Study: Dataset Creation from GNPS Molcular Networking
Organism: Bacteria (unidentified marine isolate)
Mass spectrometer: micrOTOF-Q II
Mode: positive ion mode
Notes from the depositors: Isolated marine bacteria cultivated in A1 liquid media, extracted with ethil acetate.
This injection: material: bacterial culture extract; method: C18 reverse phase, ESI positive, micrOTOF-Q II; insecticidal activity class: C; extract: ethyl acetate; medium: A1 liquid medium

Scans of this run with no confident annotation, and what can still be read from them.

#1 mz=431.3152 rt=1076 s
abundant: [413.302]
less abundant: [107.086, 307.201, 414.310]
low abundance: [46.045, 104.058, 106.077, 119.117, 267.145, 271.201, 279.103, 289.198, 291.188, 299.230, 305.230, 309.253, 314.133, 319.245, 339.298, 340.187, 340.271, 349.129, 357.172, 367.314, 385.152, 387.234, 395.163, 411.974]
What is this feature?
Ion formula probably C27H43O4+. Possibly formed in the source.
Fragment ions: m/z 413.302 C27H41O3+ (H2O lost); m/z 309.253 C23H33+ (C4H10O4 lost); m/z 107.086 C8H11+

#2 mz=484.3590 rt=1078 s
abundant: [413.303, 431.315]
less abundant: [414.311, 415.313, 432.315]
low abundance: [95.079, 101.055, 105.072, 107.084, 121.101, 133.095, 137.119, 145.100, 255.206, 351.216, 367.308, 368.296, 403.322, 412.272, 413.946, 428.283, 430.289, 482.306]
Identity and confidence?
Likely CC(CCCC(CO)C(=O)O)C1CCC2C3C(O)CC4CC(O)CCC4(C)C3CC(O)C12C or a close isomer (C27H46O6, [M+NH4]+). Likely class: Steroids and steroid derivatives.
Fragment ions: m/z 431.315 C27H43O4+ (2 H2O + NH3 lost); m/z 413.303 C27H41O3+ (H9NO3 lost); m/z 107.084 C8H11+
Possible structures for C27H46O6 [M+NH4]+ (probability): CC(CCC(O)C(C)C(=O)O)C1CCC2C3C(O)CC4CC(O)CCC4(C)C3CC(O)C12C (29%); CC(CCCC(C)(O)C(=O)O)C1CCC2C3C(O)CC4CC(O)CCC4(C)C3CC(O)C12C (9%); CC(CC(O)CC(C)C1CCC2C3C(O)CC4CC(O)CCC4(C)C3CC(O)C12C)C(=O)O (8%); CC(CCCC(C)C1CCC2C3C(O)C(O)C4CC(O)CCC4(C)C3CC(O)C12C)C(=O)O (7%); CC(CCCC(CO)C(=O)O)C1CCC2C3C(O)CC4CC(O)CCC4(C)C3CC(O)C12C (5%); none of these (42%)

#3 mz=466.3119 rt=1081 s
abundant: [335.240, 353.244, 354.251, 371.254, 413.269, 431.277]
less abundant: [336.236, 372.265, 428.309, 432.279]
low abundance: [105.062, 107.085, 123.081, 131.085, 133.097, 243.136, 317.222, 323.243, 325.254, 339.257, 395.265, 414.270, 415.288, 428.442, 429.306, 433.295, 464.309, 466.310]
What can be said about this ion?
Ion formula probably C26H44NO6+.
Fragment ions: m/z 466.310 C26H44NO6+ (precursor); m/z 431.277 C26H39O5+ (H2O + NH3 lost); m/z 413.269 C26H37O4+ (2 H2O + NH3 lost); m/z 371.254 C24H35O3+ (C2H9NO3 lost); m/z 353.244 C24H33O2+ (C2H11NO4 lost); m/z 336.236 C16H34NO6+ (C10H10 lost); m/z 335.240 C17H35O6+ (C9H9N lost); m/z 317.222 C24H29+ (C2H15NO6 lost); m/z 131.085 C10H11+; m/z 123.081 C8H11O+; m/z 107.085 C8H11+
Possible structures for C26H40O6 [M+NH4]+ (probability): CC(=O)OC1CC2CC(O)CCC2(C)C2CC(=O)C3(C)C(C(C)CCC(=O)O)CCC3C12 (11%); none of these (89%)

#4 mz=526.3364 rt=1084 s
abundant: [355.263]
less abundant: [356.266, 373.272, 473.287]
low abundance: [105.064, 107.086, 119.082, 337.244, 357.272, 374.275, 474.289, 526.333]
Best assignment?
Ion formula C28H48NO8+; adduct and structure open. Some main peaks are unassigned, so the spectrum may be mixed.

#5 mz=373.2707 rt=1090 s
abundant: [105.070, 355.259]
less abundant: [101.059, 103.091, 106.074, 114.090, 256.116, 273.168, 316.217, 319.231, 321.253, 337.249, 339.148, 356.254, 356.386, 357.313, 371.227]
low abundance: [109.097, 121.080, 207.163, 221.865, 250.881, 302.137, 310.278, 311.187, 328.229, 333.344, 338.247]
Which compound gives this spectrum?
Ion formula C24H37O3+; adduct and structure open. A better scan would help confirm this.
Fragment ions: m/z 355.259 C24H35O2+ (H2O lost); m/z 337.249 C24H33O+ (2 H2O lost); m/z 105.070 C8H9+; m/z 101.059 C5H9O2+

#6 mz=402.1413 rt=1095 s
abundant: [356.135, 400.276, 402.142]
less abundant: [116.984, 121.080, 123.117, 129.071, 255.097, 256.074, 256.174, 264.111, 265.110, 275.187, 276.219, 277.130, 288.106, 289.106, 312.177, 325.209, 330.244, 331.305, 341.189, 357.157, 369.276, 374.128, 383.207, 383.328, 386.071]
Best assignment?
Precursor loses CH2O2 to 356.135. By mass alone: 123.117 C9H15+.

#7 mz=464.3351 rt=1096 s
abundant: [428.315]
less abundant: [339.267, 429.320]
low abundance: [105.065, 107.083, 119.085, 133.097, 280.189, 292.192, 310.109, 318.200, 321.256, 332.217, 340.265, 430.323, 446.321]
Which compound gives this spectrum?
Likely CC(CCC(=O)NCCC(=O)O)C1CCC2C3CCC4CC(O)CCC4(C)C3CC(O)C12C or a close isomer (C27H45NO5, [M+H]+). Likely class: Steroids and steroid derivatives.
Fragment ions: m/z 446.321 C27H44NO4+ (H2O lost); m/z 428.315 C27H42NO3+ (2 H2O lost); m/z 339.267 C24H35O+ (C3H11NO4 lost); m/z 321.256 C24H33+ (C3H13NO5 lost); m/z 107.083 C8H11+

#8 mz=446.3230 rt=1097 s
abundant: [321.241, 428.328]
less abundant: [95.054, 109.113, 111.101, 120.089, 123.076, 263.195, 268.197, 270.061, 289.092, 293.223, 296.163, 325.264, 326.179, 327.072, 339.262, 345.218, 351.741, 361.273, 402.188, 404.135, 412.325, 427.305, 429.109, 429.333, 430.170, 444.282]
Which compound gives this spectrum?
Ion formula probably C27H44NO4+. A better scan would help confirm this. Some main peaks are unassigned, so the spectrum may be mixed.

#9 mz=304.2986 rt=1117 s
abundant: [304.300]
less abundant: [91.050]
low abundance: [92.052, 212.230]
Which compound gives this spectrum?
Ion formula probably C21H38N+.

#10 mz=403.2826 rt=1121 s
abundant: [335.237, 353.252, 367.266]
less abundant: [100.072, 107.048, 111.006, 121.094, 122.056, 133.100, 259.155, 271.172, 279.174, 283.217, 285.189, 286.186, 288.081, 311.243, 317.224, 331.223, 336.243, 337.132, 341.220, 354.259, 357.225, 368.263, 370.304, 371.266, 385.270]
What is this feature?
Ion formula probably C25H39O4+.

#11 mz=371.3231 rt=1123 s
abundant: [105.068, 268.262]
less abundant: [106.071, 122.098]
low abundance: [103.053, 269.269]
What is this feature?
Ion formula probably C21H43N2O3+. A better scan would help confirm this.
Fragment ions: m/z 268.262 C17H34NO+ (C4H9NO2 lost); m/z 105.068 C8H9+; m/z 103.053 C8H7+

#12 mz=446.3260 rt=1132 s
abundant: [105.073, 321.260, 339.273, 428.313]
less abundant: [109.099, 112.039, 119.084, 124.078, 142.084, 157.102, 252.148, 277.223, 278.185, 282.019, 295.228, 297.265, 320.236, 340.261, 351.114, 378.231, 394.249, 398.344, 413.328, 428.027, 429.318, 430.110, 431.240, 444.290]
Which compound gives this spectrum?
Ion formula probably C27H44NO4+.
Fragment ions: m/z 428.313 C27H42NO3+ (H2O lost); m/z 340.261 C23H34NO+ (C4H10O3 lost); m/z 321.260 C24H33+ (C3H11NO4 lost); m/z 157.102 C12H13+; m/z 142.084 C7H12NO2+; m/z 119.084 C9H11+; m/z 112.039 C5H6NO2+; m/z 109.099 C8H13+

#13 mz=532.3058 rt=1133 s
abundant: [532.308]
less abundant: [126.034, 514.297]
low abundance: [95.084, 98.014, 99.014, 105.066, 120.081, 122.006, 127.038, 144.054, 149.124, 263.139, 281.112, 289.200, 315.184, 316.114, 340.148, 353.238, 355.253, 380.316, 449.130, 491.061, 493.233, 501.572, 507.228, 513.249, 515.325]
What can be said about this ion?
Formula candidates: C25H46N3O7S+, score 0.15.

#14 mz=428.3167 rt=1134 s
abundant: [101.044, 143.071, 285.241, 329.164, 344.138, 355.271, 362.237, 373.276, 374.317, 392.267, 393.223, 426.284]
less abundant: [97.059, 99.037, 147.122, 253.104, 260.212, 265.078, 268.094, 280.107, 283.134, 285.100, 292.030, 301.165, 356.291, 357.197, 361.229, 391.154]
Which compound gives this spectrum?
Ion formula probably C27H42NO3+. Another ion of the same compound would help confirm this. Some main peaks are unassigned, so the spectrum may be mixed.

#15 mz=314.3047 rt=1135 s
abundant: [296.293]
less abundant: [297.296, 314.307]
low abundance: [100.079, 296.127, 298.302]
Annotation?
Ion formula probably C19H40NO2+. A better scan would help confirm this.
Fragment ions: m/z 314.307 C19H40NO2+ (precursor); m/z 296.293 C19H38NO+ (H2O lost)

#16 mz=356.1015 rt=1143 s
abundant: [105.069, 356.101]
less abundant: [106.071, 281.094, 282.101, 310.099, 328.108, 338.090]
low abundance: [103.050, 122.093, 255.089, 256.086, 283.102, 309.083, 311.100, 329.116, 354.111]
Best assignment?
Ion formula C21H14N3O3+; adduct and structure open. A better scan would help confirm this.

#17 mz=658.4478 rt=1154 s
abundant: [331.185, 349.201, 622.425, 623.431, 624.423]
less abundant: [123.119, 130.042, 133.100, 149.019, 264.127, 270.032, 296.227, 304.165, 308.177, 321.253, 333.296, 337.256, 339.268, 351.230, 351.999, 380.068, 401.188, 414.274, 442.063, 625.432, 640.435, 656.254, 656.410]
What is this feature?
Precursor loses H2O to 640.435, 2 H2O to 622.425.

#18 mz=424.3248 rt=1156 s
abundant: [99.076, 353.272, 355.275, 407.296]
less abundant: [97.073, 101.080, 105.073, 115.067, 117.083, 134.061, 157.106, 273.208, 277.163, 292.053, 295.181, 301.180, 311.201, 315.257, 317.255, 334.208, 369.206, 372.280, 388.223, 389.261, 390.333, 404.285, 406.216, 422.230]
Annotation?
Precursor loses NH3 to 407.296, H2S to 390.333.

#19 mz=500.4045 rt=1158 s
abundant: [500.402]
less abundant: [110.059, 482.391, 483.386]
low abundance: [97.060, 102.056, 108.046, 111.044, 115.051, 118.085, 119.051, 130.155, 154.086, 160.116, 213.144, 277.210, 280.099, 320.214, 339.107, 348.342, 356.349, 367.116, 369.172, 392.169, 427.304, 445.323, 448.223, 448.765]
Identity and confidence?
Precursor loses H2O to 482.391. By mass alone: 118.085 C5H12NO2+, 102.056 C4H8NO2+.
